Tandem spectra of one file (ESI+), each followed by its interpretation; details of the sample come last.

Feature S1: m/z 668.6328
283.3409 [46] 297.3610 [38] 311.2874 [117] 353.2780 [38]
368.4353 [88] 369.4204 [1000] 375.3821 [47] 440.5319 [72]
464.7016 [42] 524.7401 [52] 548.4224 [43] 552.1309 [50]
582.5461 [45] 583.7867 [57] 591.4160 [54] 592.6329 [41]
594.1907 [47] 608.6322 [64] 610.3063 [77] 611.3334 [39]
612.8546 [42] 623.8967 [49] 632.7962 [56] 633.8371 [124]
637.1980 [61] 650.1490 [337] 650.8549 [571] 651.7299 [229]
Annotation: Best ion formula, uncertain: C45H82NO2+. This scan alone may not settle the call. Retention 4382 s.

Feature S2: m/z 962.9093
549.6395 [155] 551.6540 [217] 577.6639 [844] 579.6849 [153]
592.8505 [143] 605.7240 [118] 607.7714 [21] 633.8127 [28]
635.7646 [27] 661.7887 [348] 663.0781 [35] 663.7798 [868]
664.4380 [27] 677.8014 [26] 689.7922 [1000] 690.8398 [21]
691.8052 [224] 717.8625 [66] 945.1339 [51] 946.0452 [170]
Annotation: Ion C61H120NO6+, likely [M+NH4]+ of C61H116O6; structure open. Retention 4404 s.

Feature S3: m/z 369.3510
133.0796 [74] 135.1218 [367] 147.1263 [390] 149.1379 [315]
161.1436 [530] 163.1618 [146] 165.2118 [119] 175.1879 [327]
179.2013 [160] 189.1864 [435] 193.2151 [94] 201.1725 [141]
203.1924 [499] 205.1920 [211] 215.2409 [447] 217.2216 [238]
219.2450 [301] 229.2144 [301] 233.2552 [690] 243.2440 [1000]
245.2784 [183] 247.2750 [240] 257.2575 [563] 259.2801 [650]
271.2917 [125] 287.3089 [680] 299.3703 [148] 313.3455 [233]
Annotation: Composition C27H45+; not identified further. This scan alone may not settle the call. Some main peaks are unassigned, so the spectrum may be mixed. Retention 4364 s.

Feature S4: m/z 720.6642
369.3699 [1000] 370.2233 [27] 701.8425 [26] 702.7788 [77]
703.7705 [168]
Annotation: Probably CE 22:3, C49H82O2, as [M+NH4]+. This scan alone may not settle the call. Retention 4375 s.
Annotated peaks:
  369.3699: C24H49O2+

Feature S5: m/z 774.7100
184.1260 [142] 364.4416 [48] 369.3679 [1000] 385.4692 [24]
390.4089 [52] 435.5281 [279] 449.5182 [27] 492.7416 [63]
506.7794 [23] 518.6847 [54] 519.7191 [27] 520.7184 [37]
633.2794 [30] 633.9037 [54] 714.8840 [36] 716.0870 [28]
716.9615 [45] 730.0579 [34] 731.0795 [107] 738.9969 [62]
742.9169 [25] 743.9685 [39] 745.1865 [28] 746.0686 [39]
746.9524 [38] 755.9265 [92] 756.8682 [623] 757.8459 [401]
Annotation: Best ion formula, uncertain: C53H92NO2+. This scan alone may not settle the call. Retention 4418 s.

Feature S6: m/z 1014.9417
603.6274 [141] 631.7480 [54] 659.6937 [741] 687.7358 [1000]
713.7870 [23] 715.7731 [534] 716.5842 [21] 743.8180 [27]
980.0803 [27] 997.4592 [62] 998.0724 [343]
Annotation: Best ion formula, uncertain: C65H124NO6+. Likely class: Glycerolipids. Retention 4397 s.
Annotated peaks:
  715.7731: C50H99O+
  687.7358: C48H95O+

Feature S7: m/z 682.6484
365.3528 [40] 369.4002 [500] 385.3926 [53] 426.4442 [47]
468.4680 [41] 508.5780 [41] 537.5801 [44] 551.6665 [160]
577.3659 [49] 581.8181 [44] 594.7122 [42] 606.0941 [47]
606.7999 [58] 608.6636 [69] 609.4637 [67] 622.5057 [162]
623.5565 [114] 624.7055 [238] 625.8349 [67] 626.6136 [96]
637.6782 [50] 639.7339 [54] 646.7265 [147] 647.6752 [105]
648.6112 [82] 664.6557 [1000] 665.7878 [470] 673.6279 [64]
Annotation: Best ion formula, uncertain: C46H84NO2+. This scan alone may not settle the call. Retention 4390 s.

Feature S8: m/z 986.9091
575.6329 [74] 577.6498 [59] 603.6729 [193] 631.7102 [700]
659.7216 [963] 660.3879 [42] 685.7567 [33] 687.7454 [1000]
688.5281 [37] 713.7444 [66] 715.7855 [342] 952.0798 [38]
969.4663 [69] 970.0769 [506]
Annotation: Best ion formula, uncertain: C63H120NO6+. Retention 4366 s.

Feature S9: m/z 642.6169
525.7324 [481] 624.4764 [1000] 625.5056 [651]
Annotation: Best ion formula, uncertain: C43H80NO2+. Retention 4366 s.

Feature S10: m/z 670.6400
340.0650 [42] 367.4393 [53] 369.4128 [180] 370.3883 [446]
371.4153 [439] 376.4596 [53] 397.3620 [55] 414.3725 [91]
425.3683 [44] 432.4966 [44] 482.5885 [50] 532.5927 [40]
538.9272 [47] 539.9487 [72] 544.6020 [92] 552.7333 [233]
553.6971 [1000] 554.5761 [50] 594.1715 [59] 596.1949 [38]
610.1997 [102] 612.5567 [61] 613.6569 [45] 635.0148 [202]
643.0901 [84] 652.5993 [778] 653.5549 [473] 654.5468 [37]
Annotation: Reads as inorganic or metal-containing ion. This scan alone may not settle the call. Retention 4359 s.

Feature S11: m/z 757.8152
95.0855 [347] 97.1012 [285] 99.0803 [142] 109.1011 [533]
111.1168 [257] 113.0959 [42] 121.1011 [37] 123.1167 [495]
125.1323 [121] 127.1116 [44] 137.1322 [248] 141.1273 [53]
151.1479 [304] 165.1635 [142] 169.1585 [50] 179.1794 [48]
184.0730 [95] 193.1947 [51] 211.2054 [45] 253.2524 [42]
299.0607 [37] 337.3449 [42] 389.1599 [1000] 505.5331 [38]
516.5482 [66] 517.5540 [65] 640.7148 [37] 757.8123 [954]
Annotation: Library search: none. No formula scored well. By mass alone: 165.1635 C12H21+, 151.1479 C11H19+, 137.1322 C10H17+, 125.1323 C9H17+, 123.1167 C9H15+, 111.1168 C8H15+, 109.1011 C8H13+, 97.1012 C7H13+, 95.0855 C7H11+. Retention 4356 s.

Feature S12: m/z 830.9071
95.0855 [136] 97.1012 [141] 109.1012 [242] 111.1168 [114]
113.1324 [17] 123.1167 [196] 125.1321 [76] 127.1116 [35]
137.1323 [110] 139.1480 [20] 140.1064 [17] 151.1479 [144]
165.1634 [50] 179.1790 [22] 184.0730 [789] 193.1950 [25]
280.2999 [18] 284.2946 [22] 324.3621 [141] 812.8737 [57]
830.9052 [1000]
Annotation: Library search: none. No formula scored well. By mass alone: 165.1634 C12H21+, 151.1479 C11H19+, 137.1323 C10H17+, 125.1321 C9H17+, 123.1167 C9H15+, 111.1168 C8H15+, 109.1012 C8H13+, 97.1012 C7H13+, 95.0855 C7H11+. Retention 4383 s.

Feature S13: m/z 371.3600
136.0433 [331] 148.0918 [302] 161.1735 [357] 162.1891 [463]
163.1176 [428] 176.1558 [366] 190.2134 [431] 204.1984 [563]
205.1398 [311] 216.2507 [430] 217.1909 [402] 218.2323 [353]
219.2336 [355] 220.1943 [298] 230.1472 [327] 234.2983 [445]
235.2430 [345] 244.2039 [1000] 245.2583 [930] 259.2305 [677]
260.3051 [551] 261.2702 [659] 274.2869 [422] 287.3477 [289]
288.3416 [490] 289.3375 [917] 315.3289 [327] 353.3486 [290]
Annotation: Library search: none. No formula scored well. Mass differences fit H2O to 353.3486. Retention 4378 s.

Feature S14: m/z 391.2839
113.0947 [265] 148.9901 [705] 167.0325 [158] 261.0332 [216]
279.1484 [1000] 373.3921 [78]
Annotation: Best ion formula, uncertain: C24H39O4+. Some main peaks are unassigned, so the spectrum may be mixed. Retention 4419 s.

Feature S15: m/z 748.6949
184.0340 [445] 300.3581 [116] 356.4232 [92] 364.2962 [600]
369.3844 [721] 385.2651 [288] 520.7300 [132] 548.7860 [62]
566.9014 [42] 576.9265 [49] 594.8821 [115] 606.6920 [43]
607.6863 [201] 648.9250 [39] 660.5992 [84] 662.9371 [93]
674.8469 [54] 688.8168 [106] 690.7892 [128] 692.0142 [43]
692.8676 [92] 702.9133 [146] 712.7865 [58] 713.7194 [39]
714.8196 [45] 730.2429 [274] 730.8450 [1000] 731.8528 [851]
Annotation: Best ion formula, uncertain: C51H90NO2+. This scan alone may not settle the call. Retention 4421 s.

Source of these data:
Organism or sample type: Homo sapiens
Acquired on: LTQ Orbitrap Velos
Study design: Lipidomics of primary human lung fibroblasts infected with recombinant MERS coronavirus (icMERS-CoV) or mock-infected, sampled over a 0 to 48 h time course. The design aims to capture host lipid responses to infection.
Time: 48 h
Method: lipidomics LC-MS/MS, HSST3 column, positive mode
Treatment: mock infection (control)
Material: primary lung fibroblasts
Data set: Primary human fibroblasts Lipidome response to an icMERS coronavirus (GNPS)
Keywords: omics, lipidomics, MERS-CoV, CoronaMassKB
